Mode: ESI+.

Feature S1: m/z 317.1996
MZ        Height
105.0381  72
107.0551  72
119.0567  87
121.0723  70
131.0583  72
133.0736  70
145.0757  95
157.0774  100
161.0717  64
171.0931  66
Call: Not annotated. Retention time: 2.7 min.

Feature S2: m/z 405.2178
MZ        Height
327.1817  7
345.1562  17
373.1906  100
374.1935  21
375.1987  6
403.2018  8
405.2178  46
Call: Ranked ion formulas (unconfirmed): C25H29N2O3+ (score 0.50, explains 49%). Mass differences fit CH4O to 373.1906. Retention time: 2.7 min.

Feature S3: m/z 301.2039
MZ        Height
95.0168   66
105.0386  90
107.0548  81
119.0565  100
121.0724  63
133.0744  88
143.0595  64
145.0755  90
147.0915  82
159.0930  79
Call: No annotation. Retention time: 2.8 min.

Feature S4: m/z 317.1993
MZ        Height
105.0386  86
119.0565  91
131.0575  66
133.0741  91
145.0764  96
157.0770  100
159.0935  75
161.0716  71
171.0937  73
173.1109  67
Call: Not annotated. Retention time: 2.8 min.

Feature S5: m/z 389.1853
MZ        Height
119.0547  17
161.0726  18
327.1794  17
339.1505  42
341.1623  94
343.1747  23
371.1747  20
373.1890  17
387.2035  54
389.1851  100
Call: Mass differences fit H2O to 371.1747. Retention time: 2.8 min.

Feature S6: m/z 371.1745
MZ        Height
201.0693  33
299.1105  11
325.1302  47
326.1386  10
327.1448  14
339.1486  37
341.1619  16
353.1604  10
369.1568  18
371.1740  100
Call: Mass differences fit CH4O to 339.1486. Retention time: 2.8 min.

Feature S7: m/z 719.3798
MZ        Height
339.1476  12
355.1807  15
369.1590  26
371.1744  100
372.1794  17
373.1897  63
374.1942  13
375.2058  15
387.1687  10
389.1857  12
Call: Ranked ion formulas (unconfirmed): C34H59N2O12S+ (score 0.22, explains 100%). Retention time: 2.8 min.

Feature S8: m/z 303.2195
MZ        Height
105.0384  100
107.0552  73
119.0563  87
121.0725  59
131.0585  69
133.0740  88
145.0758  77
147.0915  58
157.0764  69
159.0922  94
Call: No annotation. Retention time: 2.8 min.

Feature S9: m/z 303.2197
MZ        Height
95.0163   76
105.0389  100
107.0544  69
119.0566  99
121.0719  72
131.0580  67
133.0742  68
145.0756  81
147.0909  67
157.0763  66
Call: Unknown. Retention time: 2.8 min.

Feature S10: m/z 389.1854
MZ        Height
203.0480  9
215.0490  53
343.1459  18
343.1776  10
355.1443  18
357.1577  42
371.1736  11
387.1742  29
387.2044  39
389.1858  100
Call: Mass differences fit H2O to 371.1736, CH4O to 357.1577. Retention time: 2.8 min.

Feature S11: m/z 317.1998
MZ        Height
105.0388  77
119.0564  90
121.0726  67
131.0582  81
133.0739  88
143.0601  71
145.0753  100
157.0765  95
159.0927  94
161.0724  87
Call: Fragments with one fitting formula: 143.0601 C9H7N2+. Retention time: 2.8 min.

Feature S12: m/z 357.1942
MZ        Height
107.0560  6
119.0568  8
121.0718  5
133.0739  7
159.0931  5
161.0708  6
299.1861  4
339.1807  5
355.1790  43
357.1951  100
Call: Ranked ion formulas (unconfirmed): C17H30N2O4P+ (score 0.49, explains 41%). Retention time: 2.8 min.

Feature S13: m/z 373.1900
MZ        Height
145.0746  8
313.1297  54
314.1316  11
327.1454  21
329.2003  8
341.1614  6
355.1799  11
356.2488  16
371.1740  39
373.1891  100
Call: Mass differences fit H2O to 355.1799, CO2 to 329.2003. Retention time: 2.8 min.

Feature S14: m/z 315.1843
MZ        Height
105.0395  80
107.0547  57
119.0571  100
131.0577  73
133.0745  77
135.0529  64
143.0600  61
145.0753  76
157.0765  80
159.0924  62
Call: Fragments with one fitting formula: 143.0600 C9H7N2+. Retention time: 2.8 min.

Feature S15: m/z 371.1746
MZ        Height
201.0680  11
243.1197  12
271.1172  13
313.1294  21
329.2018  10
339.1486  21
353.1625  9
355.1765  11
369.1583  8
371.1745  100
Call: Mass differences fit H2O to 353.1625, CH4O to 339.1486. Retention time: 2.9 min.

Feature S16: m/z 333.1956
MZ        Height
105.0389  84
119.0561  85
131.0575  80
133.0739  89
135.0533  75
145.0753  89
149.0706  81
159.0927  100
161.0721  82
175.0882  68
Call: No annotation. Retention time: 2.9 min.

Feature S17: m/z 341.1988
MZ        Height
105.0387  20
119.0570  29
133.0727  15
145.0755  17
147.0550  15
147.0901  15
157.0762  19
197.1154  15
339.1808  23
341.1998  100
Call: No confident match or formula. Retention time: 2.9 min.

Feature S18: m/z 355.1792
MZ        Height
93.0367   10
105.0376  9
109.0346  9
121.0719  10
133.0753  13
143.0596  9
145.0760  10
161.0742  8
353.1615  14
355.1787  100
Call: Not annotated. Retention time: 2.9 min.

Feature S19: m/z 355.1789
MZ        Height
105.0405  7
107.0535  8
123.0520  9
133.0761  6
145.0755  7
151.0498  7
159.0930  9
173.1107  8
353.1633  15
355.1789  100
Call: No confident match or formula. Retention time: 2.9 min.

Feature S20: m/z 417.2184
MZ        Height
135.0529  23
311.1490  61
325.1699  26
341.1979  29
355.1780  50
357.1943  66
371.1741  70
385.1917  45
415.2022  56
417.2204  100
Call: Mass differences fit CH4O to 385.1917. Retention time: 2.9 min.

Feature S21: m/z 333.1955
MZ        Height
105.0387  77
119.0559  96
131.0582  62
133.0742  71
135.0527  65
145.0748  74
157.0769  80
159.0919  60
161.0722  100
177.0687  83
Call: Unknown. Retention time: 2.9 min.

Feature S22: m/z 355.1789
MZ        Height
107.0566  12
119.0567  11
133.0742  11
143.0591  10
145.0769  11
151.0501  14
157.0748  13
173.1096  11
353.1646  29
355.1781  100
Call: Not annotated. Retention time: 2.9 min.

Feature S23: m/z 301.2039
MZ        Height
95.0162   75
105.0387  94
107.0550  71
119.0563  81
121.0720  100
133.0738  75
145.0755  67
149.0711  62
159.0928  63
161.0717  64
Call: Not annotated. Retention time: 2.9 min.

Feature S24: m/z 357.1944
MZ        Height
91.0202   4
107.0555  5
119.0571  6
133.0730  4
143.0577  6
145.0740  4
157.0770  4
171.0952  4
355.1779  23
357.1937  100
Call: Ranked ion formulas (unconfirmed): C17H30N2O4P+ (score 0.35, explains 43%). Retention time: 3.0 min.

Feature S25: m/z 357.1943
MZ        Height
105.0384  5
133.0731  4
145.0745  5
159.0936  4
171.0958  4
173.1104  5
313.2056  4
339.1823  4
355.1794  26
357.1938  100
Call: Mass differences fit H2O to 339.1823. Retention time: 3.0 min.

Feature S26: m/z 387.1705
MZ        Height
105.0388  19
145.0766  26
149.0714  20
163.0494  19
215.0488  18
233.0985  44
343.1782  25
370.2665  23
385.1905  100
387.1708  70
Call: Tentative composition C24H23N2O3+. Another ion of the same compound would help confirm this. Retention time: 3.0 min.

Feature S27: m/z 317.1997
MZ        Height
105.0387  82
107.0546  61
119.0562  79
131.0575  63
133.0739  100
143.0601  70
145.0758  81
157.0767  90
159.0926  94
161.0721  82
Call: Fragments with one fitting formula: 143.0601 C9H7N2+. Retention time: 3.0 min.

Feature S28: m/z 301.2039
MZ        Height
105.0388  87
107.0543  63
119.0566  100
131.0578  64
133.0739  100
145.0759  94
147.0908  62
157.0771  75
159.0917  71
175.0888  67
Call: Unknown. Retention time: 3.0 min.

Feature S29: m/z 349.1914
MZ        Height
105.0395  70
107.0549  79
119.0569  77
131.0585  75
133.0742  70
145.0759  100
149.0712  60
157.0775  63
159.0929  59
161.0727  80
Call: No annotation. Retention time: 3.0 min.

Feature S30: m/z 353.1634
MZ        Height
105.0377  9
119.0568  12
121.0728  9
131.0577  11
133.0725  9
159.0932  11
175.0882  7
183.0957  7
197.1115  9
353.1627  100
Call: No annotation. Retention time: 3.0 min.

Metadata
Source: Sarcophyton glaucum
MS platform: maXis
Preparation in this study: Dried coral extracted with dichloromethane-methanol (1:1); reverse-phase C18 LC, ESI positive mode on a Bruker maXis QTOF.
Sample: setting: marine, 5-30 m depth; material: soft coral, dried; method: C18 reverse phase, ESI positive, maXis; extract: dichloromethane-methanol (1:1)
Study: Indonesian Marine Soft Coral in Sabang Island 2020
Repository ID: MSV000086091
